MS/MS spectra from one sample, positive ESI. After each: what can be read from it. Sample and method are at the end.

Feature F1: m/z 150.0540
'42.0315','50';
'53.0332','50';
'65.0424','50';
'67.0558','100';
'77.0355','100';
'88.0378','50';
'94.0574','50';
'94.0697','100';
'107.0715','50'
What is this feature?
Ion formula probably C8H8NO2+. This scan alone may not settle the call. Much of the strong signal is not assigned to this ion. RT 0.8 min.

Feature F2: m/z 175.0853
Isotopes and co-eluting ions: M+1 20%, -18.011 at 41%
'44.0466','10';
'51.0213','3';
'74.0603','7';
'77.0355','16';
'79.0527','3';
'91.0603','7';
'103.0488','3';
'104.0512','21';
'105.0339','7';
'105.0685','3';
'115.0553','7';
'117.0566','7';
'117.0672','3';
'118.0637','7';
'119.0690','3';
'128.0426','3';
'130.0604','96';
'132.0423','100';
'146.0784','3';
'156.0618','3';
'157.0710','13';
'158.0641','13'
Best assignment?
Composition C10H11N2O+; not identified further. This scan alone may not settle the call. Much of the strong signal is not assigned to this ion. RT 0.8 min.

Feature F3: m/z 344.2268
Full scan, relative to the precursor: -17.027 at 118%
'45.0322','42' (C2H5O+);
'70.0622','3';
'73.0588','3';
'81.0670','3';
'87.0386','10';
'87.0439','3';
'88.0721','3';
'89.0600','100' (C4H9O2+);
'115.0508','3';
'133.0858','47' (C6H13O3+);
'147.0736','3';
'151.1022','3';
'175.0812','3';
'177.1176','7';
'233.0388','3';
'283.1794','3';
'286.3047','3';
'309.1111','3';
'309.1408','7';
'326.2892','3';
'326.3299','7';
'326.3527','3';
'327.0944','10'
Annotation?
[M+NH4]+ of C14H30O8: heptaethylene glycol, OCCOCCOCCOCCOCCOCCOCCO. Class: Organooxygen compounds. This scan alone may not settle the call. RT 0.8 min.
Structure candidates for C14H30O8 [M+NH4]+, most likely first: heptaethylene glycol, OCCOCCOCCOCCOCCOCCOCCO: 0.91; not listed: 0.09

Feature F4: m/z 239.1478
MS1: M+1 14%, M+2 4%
'43.0525','4';
'45.0322','100' (C2H5O+);
'55.0517','4';
'67.0547','11' (C5H7+);
'69.0671','4';
'77.0367','4';
'79.0528','4';
'81.0695','7' (C6H9+);
'83.0784','4';
'83.0899','7';
'87.0413','4';
'89.0574','14';
'95.0837','11';
'97.0616','4';
'99.0794','4';
'109.1066','4';
'125.0582','4';
'133.0810','4';
'222.1452','4'
Annotation?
Likely pentaethylene glycol, OCCOCCOCCOCCOCCO (C10H22O6, [M+H]+). Class: Organooxygen compounds. This scan alone may not settle the call. RT 0.8 min.
Structure candidates for C10H22O6 [M+H]+, most likely first: pentaethylene glycol, OCCOCCOCCOCCOCCO: 0.76; not listed: 0.24

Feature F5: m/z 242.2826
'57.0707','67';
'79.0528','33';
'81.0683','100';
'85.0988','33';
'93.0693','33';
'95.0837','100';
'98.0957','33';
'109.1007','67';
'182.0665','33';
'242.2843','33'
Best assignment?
Ion formula probably C16H36N+. This scan alone may not settle the call. The spectrum may be mixed. RT 0.8 min.

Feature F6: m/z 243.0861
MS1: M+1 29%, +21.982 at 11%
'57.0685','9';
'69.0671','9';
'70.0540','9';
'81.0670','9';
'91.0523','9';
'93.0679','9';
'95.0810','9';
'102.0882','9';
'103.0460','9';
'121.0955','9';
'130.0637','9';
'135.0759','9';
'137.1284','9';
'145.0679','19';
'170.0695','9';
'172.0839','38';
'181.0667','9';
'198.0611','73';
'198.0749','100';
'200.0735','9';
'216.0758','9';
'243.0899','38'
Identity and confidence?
Ion formula probably C12H11N4O2+. This scan alone may not settle the call. Much of the strong signal is not assigned to this ion. RT 0.8 min.

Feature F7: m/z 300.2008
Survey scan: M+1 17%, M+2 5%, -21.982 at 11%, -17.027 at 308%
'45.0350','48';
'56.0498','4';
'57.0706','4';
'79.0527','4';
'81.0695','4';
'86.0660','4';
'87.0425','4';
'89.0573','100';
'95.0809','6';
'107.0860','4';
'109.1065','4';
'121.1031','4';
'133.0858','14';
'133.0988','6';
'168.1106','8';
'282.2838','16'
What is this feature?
Composition C12H30NO7+; not identified further. Much of the strong signal is not assigned to this ion. RT 0.8 min.

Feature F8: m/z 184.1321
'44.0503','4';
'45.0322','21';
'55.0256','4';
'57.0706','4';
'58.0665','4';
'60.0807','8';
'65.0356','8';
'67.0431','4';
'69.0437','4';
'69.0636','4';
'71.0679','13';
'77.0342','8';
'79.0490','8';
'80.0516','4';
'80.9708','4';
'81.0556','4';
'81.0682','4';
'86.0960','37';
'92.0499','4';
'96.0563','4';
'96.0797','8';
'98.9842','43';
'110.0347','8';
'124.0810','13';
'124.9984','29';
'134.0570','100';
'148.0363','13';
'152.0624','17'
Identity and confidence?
Ion formula probably C10H18NO2+. This scan alone may not settle the call. Much of the strong signal is not assigned to this ion. The spectrum may be mixed. RT 0.8 min.

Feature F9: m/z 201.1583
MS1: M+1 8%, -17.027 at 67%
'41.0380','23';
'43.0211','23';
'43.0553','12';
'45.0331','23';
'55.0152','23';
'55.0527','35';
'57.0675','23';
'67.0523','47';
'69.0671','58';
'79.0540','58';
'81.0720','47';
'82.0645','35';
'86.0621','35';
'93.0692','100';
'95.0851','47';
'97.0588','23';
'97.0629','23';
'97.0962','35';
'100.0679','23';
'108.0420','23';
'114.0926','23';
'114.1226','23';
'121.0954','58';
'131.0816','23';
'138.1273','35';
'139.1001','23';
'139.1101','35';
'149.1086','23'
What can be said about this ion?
C10H21N2O2+; most likely C10H20N2O2 as [M+H]+. No structure assigned. RT 0.8 min.

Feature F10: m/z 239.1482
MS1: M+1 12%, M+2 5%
'41.0362','3';
'43.0138','3';
'43.0193','3';
'43.0506','6';
'45.0331','100' (C2H5O+);
'55.0527','6' (C4H7+);
'57.0653','3';
'67.0500','6';
'69.0706','6' (C5H9+);
'71.0821','3';
'81.0644','6';
'83.0822','15';
'89.0587','42' (C4H9O2+);
'95.0864','15' (C7H11+);
'121.0985','3';
'133.0842','6' (C6H13O3+);
'137.0674','3';
'209.0548','3';
'222.1200','3'
Annotation?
Tentatively pentaethylene glycol, OCCOCCOCCOCCOCCO (C10H22O6, [M+H]+). Class: Organooxygen compounds. RT 0.8 min.
Structure candidates for C10H22O6 [M+H]+, most likely first: pentaethylene glycol, OCCOCCOCCOCCOCCO: 0.58; not listed: 0.42

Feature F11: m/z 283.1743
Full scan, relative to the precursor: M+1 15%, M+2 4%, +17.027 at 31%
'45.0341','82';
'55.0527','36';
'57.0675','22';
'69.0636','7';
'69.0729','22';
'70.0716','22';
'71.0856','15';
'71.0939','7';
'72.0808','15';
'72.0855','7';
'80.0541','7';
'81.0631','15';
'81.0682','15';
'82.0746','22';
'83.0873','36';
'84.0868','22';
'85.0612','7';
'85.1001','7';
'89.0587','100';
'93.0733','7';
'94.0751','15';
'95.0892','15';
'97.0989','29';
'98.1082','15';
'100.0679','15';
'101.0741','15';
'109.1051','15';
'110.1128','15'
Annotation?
Composition C12H27O7+; not identified further. This scan alone may not settle the call. Much of the strong signal is not assigned to this ion. RT 0.8 min.

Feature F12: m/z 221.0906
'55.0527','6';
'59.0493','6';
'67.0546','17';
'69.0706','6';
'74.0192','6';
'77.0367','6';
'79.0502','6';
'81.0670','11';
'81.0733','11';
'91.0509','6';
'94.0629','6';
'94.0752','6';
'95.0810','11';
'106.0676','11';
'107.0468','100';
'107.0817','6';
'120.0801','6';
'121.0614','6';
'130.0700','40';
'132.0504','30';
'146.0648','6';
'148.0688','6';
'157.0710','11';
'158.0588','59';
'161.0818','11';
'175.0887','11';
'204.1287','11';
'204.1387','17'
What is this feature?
Composition C11H13N2O3+; not identified further. This scan alone may not settle the call. Much of the strong signal is not assigned to this ion. The spectrum may be mixed. RT 0.8 min.

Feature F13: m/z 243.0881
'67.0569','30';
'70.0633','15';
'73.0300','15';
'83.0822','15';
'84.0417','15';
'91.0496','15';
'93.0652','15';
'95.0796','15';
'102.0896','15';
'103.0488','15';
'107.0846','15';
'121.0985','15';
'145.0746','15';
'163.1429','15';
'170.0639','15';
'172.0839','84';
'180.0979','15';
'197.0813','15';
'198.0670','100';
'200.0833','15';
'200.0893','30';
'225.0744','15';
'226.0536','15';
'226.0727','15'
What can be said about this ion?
Mass differences fit HNCO to 200.0833, CH3NO to 198.0670, CH2O2 to 197.0813, C6H8O6 to 67.0569. Small ions: 103.0488 C3H7N2O2+. No confident formula. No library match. RT 0.8 min.

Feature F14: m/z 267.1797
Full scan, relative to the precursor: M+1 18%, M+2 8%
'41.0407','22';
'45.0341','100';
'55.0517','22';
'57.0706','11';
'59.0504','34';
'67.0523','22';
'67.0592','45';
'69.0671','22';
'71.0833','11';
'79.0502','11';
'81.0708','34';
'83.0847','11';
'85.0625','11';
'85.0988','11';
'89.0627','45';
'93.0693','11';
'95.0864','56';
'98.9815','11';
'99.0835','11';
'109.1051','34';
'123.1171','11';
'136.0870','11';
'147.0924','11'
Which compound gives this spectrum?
Ion formula probably C12H27O6+. This spectrum alone may not be enough to confirm it. Much of the strong signal is not assigned to this ion. RT 0.8 min.

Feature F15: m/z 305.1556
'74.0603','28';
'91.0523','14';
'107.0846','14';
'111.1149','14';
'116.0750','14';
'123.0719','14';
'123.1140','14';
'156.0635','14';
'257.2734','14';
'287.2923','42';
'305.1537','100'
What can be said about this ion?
Ion formula probably C12H26NaO7+. Another ion of the same compound would help confirm this. RT 0.8 min.

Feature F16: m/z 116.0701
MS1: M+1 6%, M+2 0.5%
'41.0407','3';
'43.0202','3';
'55.0433','10';
'55.9026','3';
'56.0508','100' (C3H6N+ (loss of C2H4O2));
'59.9925','16';
'60.0469','6';
'60.0524','3';
'70.0669','10'
Annotation?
C5H10NO2+; most likely C5H11NO3 as [M+H-H2O]+. No structure assigned. Class: Carboxylic acids and derivatives. Another ion of the same compound would help confirm this. RT 0.8 min.

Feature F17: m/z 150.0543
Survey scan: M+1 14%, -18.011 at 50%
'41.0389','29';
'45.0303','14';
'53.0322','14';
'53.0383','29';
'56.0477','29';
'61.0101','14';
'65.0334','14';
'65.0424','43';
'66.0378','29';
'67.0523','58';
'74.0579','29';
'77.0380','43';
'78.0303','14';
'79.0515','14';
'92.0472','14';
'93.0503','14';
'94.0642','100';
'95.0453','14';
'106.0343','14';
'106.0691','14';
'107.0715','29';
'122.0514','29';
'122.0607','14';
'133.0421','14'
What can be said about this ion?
Composition C8H8NO2+; not identified further. Much of the strong signal is not assigned to this ion. RT 0.8 min.

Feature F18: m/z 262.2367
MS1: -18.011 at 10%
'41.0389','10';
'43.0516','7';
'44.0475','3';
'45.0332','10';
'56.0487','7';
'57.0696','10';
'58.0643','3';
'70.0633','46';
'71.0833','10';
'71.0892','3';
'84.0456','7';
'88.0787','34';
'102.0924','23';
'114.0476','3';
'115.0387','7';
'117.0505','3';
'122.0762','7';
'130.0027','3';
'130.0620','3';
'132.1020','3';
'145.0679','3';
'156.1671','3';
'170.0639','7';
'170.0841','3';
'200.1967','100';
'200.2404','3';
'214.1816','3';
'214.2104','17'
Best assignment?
Composition C14H32NO3+; not identified further. This scan alone may not settle the call. Much of the strong signal is not assigned to this ion. RT 0.8 min.

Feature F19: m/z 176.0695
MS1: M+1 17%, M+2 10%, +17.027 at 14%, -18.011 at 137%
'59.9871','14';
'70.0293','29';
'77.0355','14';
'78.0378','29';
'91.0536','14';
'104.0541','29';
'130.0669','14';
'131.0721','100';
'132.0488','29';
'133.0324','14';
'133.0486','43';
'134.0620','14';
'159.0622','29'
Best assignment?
Ion formula probably C10H10NO2+. Much of the strong signal is not assigned to this ion. RT 0.9 min.

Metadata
Organism: Homo sapiens
Acquired on: ABI Sciex 6600 TripleTOF
Study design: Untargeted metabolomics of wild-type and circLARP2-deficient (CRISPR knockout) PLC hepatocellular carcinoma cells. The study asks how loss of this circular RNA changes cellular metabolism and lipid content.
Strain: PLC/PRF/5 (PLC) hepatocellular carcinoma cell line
Genotype: circLARP2 knockout
Material: Cultured cells
This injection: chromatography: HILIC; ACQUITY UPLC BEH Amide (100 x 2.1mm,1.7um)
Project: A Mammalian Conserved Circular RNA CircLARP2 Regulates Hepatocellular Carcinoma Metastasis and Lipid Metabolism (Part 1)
